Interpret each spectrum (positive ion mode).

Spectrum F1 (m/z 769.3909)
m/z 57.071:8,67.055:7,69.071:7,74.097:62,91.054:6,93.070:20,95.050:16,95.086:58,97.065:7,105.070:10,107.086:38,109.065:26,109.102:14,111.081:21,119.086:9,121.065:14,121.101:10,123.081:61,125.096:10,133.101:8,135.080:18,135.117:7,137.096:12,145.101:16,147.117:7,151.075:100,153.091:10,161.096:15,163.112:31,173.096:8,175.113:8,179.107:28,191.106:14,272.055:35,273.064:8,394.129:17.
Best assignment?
[M+H]+ of C41H56N2O12; a weak lead is CCCNCc1c2c(O)c3c(O)c(C)c4c(c3c1O)C(=O)C(C)(OC=CC(OC)C(C)C(OC(C)=O)C(C)C(O)C(C)C(O)C(C)C=CC=C(C)C(=O)N2)O4 or something close to it. RT 679 s.
Peak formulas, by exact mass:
  57.071 C4H9+
  67.055 C5H7+
  69.071 C5H9+
  74.097 C4H12N+
  91.054 C7H7+
  93.070 C7H9+
  95.050 C6H7O+
  95.086 C7H11+
  97.065 C6H9O+
  105.070 C8H9+
  107.086 C8H11+
  109.065 C7H9O+
  109.102 C8H13+
  111.081 C7H11O+
  119.086 C9H11+
  121.065 C8H9O+
  121.101 C9H13+
  123.081 C8H11O+
  125.096 C8H13O+
  133.101 C10H13+
  135.080 C9H11O+
  135.117 C10H15+
  137.096 C9H13O+
  145.101 C11H13+
  147.117 C11H15+
  151.075 C9H11O2+
  153.091 C9H13O2+
  161.096 C11H13O+
  163.112 C11H15O+
  173.096 C12H13O+
  175.113 C12H15O+
  179.107 C11H15O2+
  191.106 C12H15O2+
  272.055 C14H10NO5+
  394.129 C22H20NO6+
Possible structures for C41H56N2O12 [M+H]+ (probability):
  CCN(CC)C(=O)COc1cc2c(O)c3c(O)c(C)c4c(c13)C(=O)C(C)(OC=CC(OC)C(C)C(O)C(C)C(O)C(C)C(O)C(C)C=CC=C(C)C(=O)N2)O4 (0.29)
  CCCNCc1c2c(O)c3c(O)c(C)c4c(c3c1O)C(=O)C(C)(OC=CC(OC)C(C)C(OC(C)=O)C(C)C(O)C(C)C(O)C(C)C=CC=C(C)C(=O)N2)O4 (0.07)
  something else (0.64)

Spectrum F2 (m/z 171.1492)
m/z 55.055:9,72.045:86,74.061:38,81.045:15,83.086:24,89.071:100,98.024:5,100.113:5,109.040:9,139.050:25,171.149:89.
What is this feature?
[M+H]+ of C9H18N2O; a weak lead is 3-Cyclohexyl-1,1-dimethylurea, CN(C)C(=O)NC1CCCCC1 or something close to it. RT 680 s.
Peak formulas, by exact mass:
  55.055 C4H7+
  72.045 C3H6NO+ (C6H13N lost)
  74.061 C3H8NO+ (C6H11N lost)
  81.045 C4H5N2+ (C5H14O lost)
  83.086 C6H11+ (C3H8N2O lost)
  89.071 C3H9N2O+ (C6H10 lost)
  100.113 C6H14N+ (C3H5NO lost)
  171.149 precursor
Possible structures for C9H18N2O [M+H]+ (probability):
  3-Cyclohexyl-1,1-dimethylurea, CN(C)C(=O)NC1CCCCC1 (0.32)
  something else (0.68)

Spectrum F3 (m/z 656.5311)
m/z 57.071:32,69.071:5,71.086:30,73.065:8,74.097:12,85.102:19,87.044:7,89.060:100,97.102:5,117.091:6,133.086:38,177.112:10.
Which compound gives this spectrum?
Likely CCCCCCCCCCCCCCCCOCCOCCOCCOCCOCCOCCOCCOCCOCCO or a close isomer (C34H70O10, [M+NH4]+). RT 680 s.
Peak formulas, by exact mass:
  57.071 C4H9+
  69.071 C5H9+
  71.086 C5H11+
  73.065 C4H9O+
  85.102 C6H13+
  87.044 C4H7O2+
  97.102 C7H13+
  117.091 C6H13O2+
Possible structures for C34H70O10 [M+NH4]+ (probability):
  CCCCCCCCCCCCCCCCOCCOCCOCCOCCOCCOCCOCCOCCOCCO (0.71)
  something else (0.29)

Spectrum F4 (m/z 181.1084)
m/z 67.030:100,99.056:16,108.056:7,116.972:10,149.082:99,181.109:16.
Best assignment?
Ion formula probably C8H13N4O+. RT 681 s.
Peak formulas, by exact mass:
  67.030 C3H3N2+
  99.056 C4H7N2O+ (C4H6N2 lost)
  108.056 C5H6N3+ (C3H7NO lost)
  149.082 C7H9N4+ (CH4O lost)
  181.109 precursor

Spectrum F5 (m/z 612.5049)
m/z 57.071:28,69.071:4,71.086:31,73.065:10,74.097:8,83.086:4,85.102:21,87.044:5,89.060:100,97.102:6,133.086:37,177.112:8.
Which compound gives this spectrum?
[M+NH4]+ of C32H66O9; a weak lead is CCCCCCCCCCCCOCCOCCOCCOCCOCCOCCOCCOCCOCCCC or something close to it. RT 681 s.
Peak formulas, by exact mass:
  57.071 C4H9+
  69.071 C5H9+
  71.086 C5H11+
  73.065 C4H9O+
  83.086 C6H11+
  85.102 C6H13+
  87.044 C4H7O2+
  97.102 C7H13+
Possible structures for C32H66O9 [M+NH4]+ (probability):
  CCCCCCCCCCCCOCCOCCOCCOCCOCCOCCOCCOCCOCCCC (0.65)
  CCCCCCCCCCCCCCCCOCCOCCOCCOCCOCCOCCOCCOCCO (0.04)
  something else (0.31)

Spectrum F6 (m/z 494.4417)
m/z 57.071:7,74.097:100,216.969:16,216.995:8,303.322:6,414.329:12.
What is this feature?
Ion formula probably C27H60NO6+. A better scan would help confirm this. RT 682 s.
Peak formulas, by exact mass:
  57.071 C4H9+

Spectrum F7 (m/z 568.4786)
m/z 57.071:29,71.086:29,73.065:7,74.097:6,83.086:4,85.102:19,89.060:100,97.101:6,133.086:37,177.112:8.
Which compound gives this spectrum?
[M+NH4]+ of C30H62O8; a weak lead is CCCCCCCCCCCCCCCCOCCOCCOCCOCCOCCOCCOCCO or something close to it. RT 682 s.
Peak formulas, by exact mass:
  57.071 C4H9+
  71.086 C5H11+
  73.065 C4H9O+
  83.086 C6H11+
  85.102 C6H13+
  97.101 C7H13+
Possible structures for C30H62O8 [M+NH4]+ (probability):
  CCCCCCCCCCCCCCCCOCCOCCOCCOCCOCCOCCOCCO (0.66)
  something else (0.34)

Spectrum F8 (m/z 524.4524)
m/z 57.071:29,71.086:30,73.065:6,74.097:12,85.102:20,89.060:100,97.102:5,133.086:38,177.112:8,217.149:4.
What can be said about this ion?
[M+NH4]+ of C28H58O7; a weak lead is CCCCCCCCCCCCCCCCOCCOCCOCCOCCOCCOCCO or something close to it. RT 683 s.
Peak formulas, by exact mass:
  57.071 C4H9+
  71.086 C5H11+
  73.065 C4H9O+
  85.102 C6H13+
  97.102 C7H13+
Possible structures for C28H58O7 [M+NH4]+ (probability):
  CCCCCCCCCCCCCCCCOCCOCCOCCOCCOCCOCCO (0.67)
  something else (0.33)

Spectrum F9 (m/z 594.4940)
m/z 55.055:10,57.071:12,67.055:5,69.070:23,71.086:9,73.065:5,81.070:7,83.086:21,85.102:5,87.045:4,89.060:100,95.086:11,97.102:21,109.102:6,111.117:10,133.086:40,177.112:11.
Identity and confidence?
[M+NH4]+ of C32H64O8; a weak lead is CCCCCCCCC=CCCCCCCCCOCCOCCOCCOCCOCCOCCOCCO or something close to it. Likely class: Organooxygen compounds. RT 684 s.
Peak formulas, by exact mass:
  55.055 C4H7+
  57.071 C4H9+
  67.055 C5H7+
  69.070 C5H9+
  71.086 C5H11+
  73.065 C4H9O+
  81.070 C6H9+
  83.086 C6H11+
  85.102 C6H13+
  87.045 C4H7O2+
  95.086 C7H11+
  97.102 C7H13+
  109.102 C8H13+
  111.117 C8H15+
Possible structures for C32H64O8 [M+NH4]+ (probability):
  CCCCCCCCC=CCCCCCCCCOCCOCCOCCOCCOCCOCCOCCO (0.61)
  something else (0.39)

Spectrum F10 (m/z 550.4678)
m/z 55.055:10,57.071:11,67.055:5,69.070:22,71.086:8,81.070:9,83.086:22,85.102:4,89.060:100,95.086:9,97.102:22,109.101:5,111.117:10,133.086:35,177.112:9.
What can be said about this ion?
[M+NH4]+ of C30H60O7; a weak lead is CCCCCCCCC=CCCCCCCCCOCCOCCOCCOCCOCCOCCO or something close to it. RT 685 s.
Peak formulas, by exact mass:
  55.055 C4H7+
  57.071 C4H9+
  67.055 C5H7+
  69.070 C5H9+
  71.086 C5H11+
  81.070 C6H9+
  83.086 C6H11+
  85.102 C6H13+
  95.086 C7H11+
  97.102 C7H13+
  109.101 C8H13+
  111.117 C8H15+
Possible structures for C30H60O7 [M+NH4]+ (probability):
  CCCCCCCCC=CCCCCCCCCOCCOCCOCCOCCOCCOCCO (0.63)
  something else (0.37)

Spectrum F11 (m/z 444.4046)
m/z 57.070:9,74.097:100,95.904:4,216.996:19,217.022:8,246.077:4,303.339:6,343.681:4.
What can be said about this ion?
Ion formula probably C26H54NO4+. Another ion of the same compound would help confirm this. RT 686 s.
Peak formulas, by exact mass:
  57.070 C4H9+
  74.097 C4H12N+

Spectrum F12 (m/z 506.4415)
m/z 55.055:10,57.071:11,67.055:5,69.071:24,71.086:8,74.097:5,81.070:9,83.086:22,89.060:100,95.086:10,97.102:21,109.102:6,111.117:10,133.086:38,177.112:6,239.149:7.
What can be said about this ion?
[M+NH4]+ of C28H56O6; a weak lead is CCCCCCCCC=CCCCCCCCCOCCOCCOCCOCCOCCO or something close to it. RT 686 s.
Peak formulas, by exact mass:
  55.055 C4H7+
  57.071 C4H9+
  67.055 C5H7+
  69.071 C5H9+
  71.086 C5H11+
  81.070 C6H9+
  83.086 C6H11+
  95.086 C7H11+
  97.102 C7H13+
  109.102 C8H13+
  111.117 C8H15+
  239.149 C10H23O6+
Possible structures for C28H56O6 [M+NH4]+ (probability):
  CCCCCCCCC=CCCCCCCCCOCCOCCOCCOCCOCCO (0.60)
  something else (0.40)

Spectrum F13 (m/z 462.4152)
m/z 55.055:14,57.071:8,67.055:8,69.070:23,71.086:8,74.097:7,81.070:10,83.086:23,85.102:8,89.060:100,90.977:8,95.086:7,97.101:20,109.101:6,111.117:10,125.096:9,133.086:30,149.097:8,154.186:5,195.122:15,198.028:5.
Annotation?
[M+NH4]+ of C26H52O5; a weak lead is 2-[2-[2-(2-octadec-9-enoxyethoxy)ethoxy]ethoxy]ethanol, CCCCCCCCC=CCCCCCCCCOCCOCCOCCOCCO or something close to it. RT 687 s.
Peak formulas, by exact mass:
  55.055 C4H7+
  57.071 C4H9+
  67.055 C5H7+
  69.070 C5H9+
  71.086 C5H11+
  81.070 C6H9+
  83.086 C6H11+
  85.102 C6H13+
  95.086 C7H11+
  97.101 C7H13+
  109.101 C8H13+
  111.117 C8H15+
  125.096 C8H13O+
  149.097 C10H13O+
  195.122 C8H19O5+
Possible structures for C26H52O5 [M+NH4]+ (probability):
  2-[2-[2-(2-octadec-9-enoxyethoxy)ethoxy]ethoxy]ethanol, CCCCCCCCC=CCCCCCCCCOCCOCCOCCOCCO (0.62)
  something else (0.38)

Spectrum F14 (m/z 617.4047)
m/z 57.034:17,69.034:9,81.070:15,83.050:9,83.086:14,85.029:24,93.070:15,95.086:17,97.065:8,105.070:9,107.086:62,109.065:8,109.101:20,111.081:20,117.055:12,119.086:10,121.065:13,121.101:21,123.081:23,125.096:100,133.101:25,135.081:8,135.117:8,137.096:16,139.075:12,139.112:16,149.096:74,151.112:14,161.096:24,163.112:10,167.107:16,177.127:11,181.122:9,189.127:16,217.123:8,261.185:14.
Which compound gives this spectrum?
Ion formula probably C36H57O8+. RT 688 s.
Peak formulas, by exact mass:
  57.034 C3H5O+
  69.034 C4H5O+
  81.070 C6H9+
  83.050 C5H7O+
  83.086 C6H11+
  85.029 C4H5O2+
  93.070 C7H9+
  95.086 C7H11+
  97.065 C6H9O+
  105.070 C8H9+
  107.086 C8H11+
  109.065 C7H9O+
  109.101 C8H13+
  111.081 C7H11O+
  117.055 C5H9O3+
  119.086 C9H11+
  121.065 C8H9O+
  121.101 C9H13+
  123.081 C8H11O+
  125.096 C8H13O+
  133.101 C10H13+
  135.081 C9H11O+
  135.117 C10H15+
  137.096 C9H13O+
  139.075 C8H11O2+
  139.112 C9H15O+
  149.096 C10H13O+
  151.112 C10H15O+
  161.096 C11H13O+
  163.112 C11H15O+
  167.107 C10H15O2+
  177.127 C12H17O+
  181.122 C11H17O2+
  189.127 C13H17O+
  217.123 C14H17O2+
  261.185 C17H25O2+

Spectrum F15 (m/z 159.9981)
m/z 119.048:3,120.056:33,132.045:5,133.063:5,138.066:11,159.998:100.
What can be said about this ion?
Formula: undetermined. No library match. RT 689 s.

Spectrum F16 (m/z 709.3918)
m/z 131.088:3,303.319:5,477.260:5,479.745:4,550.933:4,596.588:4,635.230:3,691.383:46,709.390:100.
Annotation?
Ion C39H58NaO10+, likely [M+Na]+ of C39H58O10; structure open. A better scan would help confirm this. RT 689 s.
Peak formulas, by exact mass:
  691.383 C39H56NaO9+ (H2O lost)
  709.390 precursor

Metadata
Instrument: Q Exactive HF
Preparation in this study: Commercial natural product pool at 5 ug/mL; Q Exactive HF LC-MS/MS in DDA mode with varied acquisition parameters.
Sample metadata: material: commercial natural products pool; method: DDA, Top 7; dose: 5 ug/mL
Title: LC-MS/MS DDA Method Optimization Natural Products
Tags: Natural compounds, Parameters, DDA
